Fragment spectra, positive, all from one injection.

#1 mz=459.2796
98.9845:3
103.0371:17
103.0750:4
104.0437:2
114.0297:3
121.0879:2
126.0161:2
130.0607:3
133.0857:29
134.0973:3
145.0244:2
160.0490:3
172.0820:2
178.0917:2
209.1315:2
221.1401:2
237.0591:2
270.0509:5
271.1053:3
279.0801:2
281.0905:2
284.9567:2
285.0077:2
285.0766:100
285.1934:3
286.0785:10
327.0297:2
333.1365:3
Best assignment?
Tentative composition C20H43O11+. A better scan would help confirm this. Some main peaks are unassigned, so the spectrum may be mixed. RT 3.0 min.

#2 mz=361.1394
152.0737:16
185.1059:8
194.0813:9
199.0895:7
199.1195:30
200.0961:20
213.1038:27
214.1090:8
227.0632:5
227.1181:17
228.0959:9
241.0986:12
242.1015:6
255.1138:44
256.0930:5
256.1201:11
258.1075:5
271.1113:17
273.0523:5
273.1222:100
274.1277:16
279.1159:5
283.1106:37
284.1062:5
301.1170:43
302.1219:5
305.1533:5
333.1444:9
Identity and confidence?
Ion C18H21N2O6+, likely [M+H]+ of C18H20N2O6; structure open. Estimated probability 0.84. RT 3.1 min.
Peak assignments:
  194.0813 = C10H12NO3+
  213.1038 = C13H13N2O+
  227.1181 = C14H15N2O+
  241.0986 = C14H13N2O2+
  242.1015 = C11H16NO5+
  255.1138 = C15H15N2O2+
  273.0523 = C13H9N2O5+ (C5H12O lost)
  273.1222 = C15H17N2O3+ (C3H4O3 lost)
  301.1170 = C16H17N2O4+ (C2H4O2 lost)
  333.1444 = C17H21N2O5+ (CO lost)

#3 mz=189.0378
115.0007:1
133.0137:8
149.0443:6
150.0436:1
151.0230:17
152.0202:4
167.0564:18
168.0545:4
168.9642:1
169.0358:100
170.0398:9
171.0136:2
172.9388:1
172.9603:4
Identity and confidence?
Tentative composition C5H10NaO6+. This ion alone may not settle the call. Some main peaks are unassigned, so the spectrum may be mixed. RT 3.2 min.

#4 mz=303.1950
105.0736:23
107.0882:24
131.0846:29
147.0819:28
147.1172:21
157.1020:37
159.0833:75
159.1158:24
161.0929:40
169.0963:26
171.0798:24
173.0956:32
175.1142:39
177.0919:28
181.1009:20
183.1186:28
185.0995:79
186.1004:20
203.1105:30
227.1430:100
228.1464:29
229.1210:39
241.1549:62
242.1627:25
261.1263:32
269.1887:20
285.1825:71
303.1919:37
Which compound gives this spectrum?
Small ions: 157.1020 C12H13+, 147.1172 C11H15+. No formula scored well. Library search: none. RT 3.2 min.

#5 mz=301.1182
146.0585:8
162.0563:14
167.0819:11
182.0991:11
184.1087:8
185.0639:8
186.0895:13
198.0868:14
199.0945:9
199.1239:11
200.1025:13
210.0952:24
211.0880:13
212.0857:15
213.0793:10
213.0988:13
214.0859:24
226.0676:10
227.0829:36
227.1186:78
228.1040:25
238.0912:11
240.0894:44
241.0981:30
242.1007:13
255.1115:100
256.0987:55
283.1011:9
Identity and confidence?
Ion C16H17N2O4+, likely [M+H]+ of C16H16N2O4; structure open. Estimated probability 0.82. RT 3.4 min.
Chance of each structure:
  C=CC1=C(C)C(=CC2=NC(=O)C(CCC(=O)O)=C2C)NC1=O as [M+H]+ (20%)
  CCc1cc(=O)n(C)c2c1C(=O)C1=C(NC(O)C=C1C)C2=O as [M+H]+ (7%)
  C=CC1=C(C)C(=O)NC1(O)C=C1NC(=O)C(CCC(=O)O)=C1C as [M+H-H2O]+ (5%)
  not listed (68%)
Peak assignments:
  162.0563 = C9H8NO2+
  167.0819 = C8H11N2O2+
  199.1239 = C13H15N2+
  211.0880 = C13H11N2O+ (C3H6O3 lost)
  214.0859 = C13H12NO2+ (C3H5NO2 lost)
  227.0829 = C13H11N2O2+ (C3H6O2 lost)
  227.1186 = C14H15N2O+ (C2H2O3 lost)
  228.1040 = C14H14NO2+ (C2H3NO2 lost)
  241.0981 = C14H13N2O2+ (C2H4O2 lost)
  255.1115 = C15H15N2O2+ (CH2O2 lost)
  256.0987 = C15H14NO3+ (CH3NO lost)

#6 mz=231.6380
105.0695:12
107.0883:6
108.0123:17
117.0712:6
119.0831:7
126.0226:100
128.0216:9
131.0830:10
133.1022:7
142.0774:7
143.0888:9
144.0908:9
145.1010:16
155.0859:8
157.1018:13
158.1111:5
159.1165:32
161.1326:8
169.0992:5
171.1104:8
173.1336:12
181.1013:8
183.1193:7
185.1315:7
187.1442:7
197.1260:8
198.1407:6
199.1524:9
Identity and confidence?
No formula scored well. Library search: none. RT 3.6 min.

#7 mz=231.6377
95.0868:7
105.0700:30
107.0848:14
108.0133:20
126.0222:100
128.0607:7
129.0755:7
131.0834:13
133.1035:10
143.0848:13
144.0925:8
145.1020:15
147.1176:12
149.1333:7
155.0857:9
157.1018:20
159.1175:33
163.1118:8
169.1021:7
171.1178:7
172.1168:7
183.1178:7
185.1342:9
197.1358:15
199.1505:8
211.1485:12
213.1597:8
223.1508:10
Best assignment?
No formula scored well. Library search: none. RT 3.7 min.

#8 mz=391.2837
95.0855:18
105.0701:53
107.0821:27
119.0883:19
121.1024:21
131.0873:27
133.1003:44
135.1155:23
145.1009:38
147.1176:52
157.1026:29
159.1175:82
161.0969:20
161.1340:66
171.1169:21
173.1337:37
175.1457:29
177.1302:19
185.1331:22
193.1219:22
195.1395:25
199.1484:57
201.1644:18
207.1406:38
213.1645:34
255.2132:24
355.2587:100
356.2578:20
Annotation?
Ion C24H39O4+, likely [M+H]+ of C24H38O4; structure open. Likely class: Steroids and steroid derivatives. Estimated probability 0.78. RT 5.5 min.
Chance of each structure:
  CC(CCC(=O)O)C1CCC2C3CC(=O)C4CC(O)CCC4(C)C3CCC12C as [M+H]+ (16%)
  3beta,7beta-Dihydroxychol-5-en-24-oic Acid, CC(CCC(=O)O)C1CCC2C3C(O)C=C4CC(O)CCC4(C)C3CCC12C as [M+H]+ (6%)
  Muricholic acid, CC(CCC(=O)O)C1CCC2C3C(O)C(O)C4CC(O)CCC4(C)C3CCC12C as [M+H-H2O]+ (4%)
  12alpha-hydroxy-3-oxo-5beta-cholan-24-oate, CC(CCC(=O)O)C1CCC2C3CCC4CC(=O)CCC4(C)C3CC(O)C12C as [M+H]+ (4%)
  not listed (70%)
Peak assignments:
  95.0855 = C7H11+
  105.0701 = C8H9+
  121.1024 = C9H13+
  133.1003 = C10H13+
  145.1009 = C11H13+
  147.1176 = C11H15+
  157.1026 = C12H13+
  159.1175 = C12H15+
  161.0969 = C11H13O+
  161.1340 = C12H17+
  171.1169 = C13H15+
  173.1337 = C13H17+
  185.1331 = C14H17+
  193.1219 = C12H17O2+
  195.1395 = C12H19O2+
  199.1484 = C15H19+
  201.1644 = C15H21+
  213.1645 = C16H21+
  255.2132 = C19H27+

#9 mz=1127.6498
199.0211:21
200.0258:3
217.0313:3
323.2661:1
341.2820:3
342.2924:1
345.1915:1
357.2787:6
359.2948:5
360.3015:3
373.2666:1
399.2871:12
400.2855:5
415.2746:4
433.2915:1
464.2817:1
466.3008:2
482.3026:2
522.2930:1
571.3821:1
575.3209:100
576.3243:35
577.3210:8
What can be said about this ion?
The ion is C60H96NaO18+. Some main peaks are unassigned, so the spectrum may be mixed. RT 5.6 min.

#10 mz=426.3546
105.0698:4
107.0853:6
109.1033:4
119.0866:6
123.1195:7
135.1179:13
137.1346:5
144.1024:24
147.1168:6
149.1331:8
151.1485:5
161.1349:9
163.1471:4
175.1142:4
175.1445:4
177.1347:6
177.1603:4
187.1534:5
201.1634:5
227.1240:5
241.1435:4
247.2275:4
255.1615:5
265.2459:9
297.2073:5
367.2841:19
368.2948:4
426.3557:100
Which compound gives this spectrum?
The ion is C25H48NO4+. A better scan would help confirm this. Estimated probability 0.95. RT 6.1 min.
Peak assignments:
  105.0698 = C8H9+
  107.0853 = C8H11+
  119.0866 = C9H11+
  135.1179 = C10H15+
  144.1024 = C7H14NO2+
  147.1168 = C11H15+
  149.1331 = C11H17+
  151.1485 = C11H19+
  163.1471 = C12H19+
  201.1634 = C15H21+
  241.1435 = C13H21O4+
  247.2275 = C14H31O3+
  255.1615 = C14H23O4+
  297.2073 = C17H29O4+
  367.2841 = C22H39O4+ (C3H9N lost)
  426.3557 = C25H48NO4+ precursor

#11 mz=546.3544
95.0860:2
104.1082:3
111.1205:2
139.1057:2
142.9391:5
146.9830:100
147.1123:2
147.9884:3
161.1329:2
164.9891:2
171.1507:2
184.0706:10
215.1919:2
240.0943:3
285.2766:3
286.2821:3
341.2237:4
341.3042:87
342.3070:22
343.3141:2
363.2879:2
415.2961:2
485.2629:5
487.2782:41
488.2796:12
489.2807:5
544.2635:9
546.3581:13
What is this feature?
Probably LPC 18:0, C26H54NO7P, as [M+Na]+. Estimated probability 0.76. RT 6.3 min.
Peak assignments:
  146.9830 = C2H5NaO4P+
  341.2237 = C17H35NaO3P+
  341.3042 = C21H41O3+
  487.2782 = C23H45NaO7P+ (C3H9N lost)
  546.3581 = C26H54NNaO7P+ precursor

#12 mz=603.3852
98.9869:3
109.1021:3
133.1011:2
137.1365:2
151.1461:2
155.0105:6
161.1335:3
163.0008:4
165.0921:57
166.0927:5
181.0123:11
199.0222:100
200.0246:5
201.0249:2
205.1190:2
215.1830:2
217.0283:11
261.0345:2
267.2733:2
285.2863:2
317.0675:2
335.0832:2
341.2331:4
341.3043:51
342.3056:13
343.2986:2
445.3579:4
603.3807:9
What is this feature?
Tentative composition C33H56NaO8+. A better scan would help confirm this. Estimated probability 0.76. RT 6.8 min.
Peak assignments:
  165.0921 = C10H13O2+
  199.0222 = C6H8NaO6+
  341.3043 = C21H41O3+
  603.3807 = C33H56NaO8+ precursor

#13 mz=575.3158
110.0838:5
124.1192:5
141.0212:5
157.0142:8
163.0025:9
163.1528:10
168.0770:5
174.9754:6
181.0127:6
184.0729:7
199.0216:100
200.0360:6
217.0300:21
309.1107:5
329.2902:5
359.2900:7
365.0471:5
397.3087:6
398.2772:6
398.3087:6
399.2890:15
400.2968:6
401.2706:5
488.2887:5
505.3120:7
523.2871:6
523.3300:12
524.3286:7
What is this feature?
Tentative composition C30H48NaO9+. Estimated probability 0.87. RT 6.8 min.
Chance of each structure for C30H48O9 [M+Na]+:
  lithocholoyl-3-O-(beta-glucuronate), CC(CCC(=O)O)C1CCC2C3CCC4CC(OC5OC(C(=O)O)C(O)C(O)C5O)CCC4(C)C3CCC12C (21%)
  lithocholoyl-24-O-(beta-glucuronate), CC(CCC(=O)OC1OC(C(=O)O)C(O)C(O)C1O)C1CCC2C3CCC4CC(O)CCC4(C)C3CCC12C (4%)
  not listed (75%)
Peak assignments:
  157.0142 = C6H5O5+
  181.0127 = C8H5O5+
  199.0216 = C6H8NaO6+
  359.2900 = C22H40NaO2+
  401.2706 = C25H37O4+
  505.3120 = C27H46NaO7+ (C3H2O2 lost)
  523.3300 = C29H47O8+ (CHNaO lost)

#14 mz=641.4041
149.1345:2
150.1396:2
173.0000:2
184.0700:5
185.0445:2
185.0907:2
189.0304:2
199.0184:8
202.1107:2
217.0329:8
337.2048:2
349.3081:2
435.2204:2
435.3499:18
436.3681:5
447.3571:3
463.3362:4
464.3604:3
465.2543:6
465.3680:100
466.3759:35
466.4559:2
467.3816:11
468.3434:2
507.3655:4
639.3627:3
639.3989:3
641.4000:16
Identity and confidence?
Tentative composition C36H58NaO8+. Estimated probability 0.63. RT 7.0 min.
Peak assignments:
  435.3499 = C27H47O4+
  465.3680 = C30H50NaO2+
  641.4000 = C36H58NaO8+ precursor

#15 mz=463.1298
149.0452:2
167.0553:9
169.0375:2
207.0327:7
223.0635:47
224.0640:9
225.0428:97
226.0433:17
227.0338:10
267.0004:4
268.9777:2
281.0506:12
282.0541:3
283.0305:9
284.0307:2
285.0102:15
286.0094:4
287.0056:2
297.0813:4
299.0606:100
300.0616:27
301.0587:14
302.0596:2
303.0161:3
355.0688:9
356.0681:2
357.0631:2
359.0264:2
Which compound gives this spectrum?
No formula scored well. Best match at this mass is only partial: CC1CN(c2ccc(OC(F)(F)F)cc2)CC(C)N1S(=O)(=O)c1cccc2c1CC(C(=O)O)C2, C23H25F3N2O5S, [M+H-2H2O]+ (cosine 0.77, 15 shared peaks). RT 7.1 min.

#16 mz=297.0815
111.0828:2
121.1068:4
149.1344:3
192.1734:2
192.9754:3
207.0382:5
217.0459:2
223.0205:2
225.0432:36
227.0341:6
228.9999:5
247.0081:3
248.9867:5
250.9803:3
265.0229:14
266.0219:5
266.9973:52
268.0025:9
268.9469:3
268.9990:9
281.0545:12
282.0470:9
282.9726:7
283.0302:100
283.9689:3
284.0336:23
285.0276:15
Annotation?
Tentative composition C14H12F3N2O2+. A better scan would help confirm this. Some main peaks are unassigned, so the spectrum may be mixed. RT 7.1 min.

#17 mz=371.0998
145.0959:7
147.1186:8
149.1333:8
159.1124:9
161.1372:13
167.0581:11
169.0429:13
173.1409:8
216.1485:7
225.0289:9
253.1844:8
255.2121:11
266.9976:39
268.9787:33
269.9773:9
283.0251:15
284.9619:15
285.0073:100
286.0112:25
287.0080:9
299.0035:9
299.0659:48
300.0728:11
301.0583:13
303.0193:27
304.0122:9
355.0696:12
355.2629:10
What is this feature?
Likely siloxane background ion. A better scan would help confirm this. Estimated probability 0.93. RT 7.1 min.

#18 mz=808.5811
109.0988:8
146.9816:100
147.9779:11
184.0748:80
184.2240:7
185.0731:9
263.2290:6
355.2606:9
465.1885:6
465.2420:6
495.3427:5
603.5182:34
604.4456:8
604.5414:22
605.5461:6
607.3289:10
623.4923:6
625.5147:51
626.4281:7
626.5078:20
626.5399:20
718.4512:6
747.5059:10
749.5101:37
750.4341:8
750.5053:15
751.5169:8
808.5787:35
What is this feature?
Tentative composition C46H83NO8P+. Estimated probability 0.76. RT 7.6 min.
Peak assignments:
  355.2606 = C17H40O5P+
  465.2420 = C25H38O6P+
  495.3427 = C25H52O7P+
  749.5101 = C43H74O8P+ (C3H9N lost)
  750.5053 = C42H73NO8P+ (C4H10 lost)
  808.5787 = C46H83NO8P+ precursor

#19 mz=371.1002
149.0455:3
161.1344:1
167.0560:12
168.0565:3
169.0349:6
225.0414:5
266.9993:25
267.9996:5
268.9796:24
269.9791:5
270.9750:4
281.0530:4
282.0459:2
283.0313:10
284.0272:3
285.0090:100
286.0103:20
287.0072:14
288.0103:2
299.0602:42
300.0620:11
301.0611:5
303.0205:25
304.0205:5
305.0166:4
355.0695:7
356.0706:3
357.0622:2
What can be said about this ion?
Likely siloxane background ion. Estimated probability 0.95. RT 7.7 min.

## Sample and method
Source given for the study: animalia
Mass spectrometer: maXis
Preparation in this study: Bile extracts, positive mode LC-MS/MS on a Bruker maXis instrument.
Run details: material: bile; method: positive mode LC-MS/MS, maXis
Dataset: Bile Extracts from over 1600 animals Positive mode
Tags: Bile Acids, Animals, Bile Salts
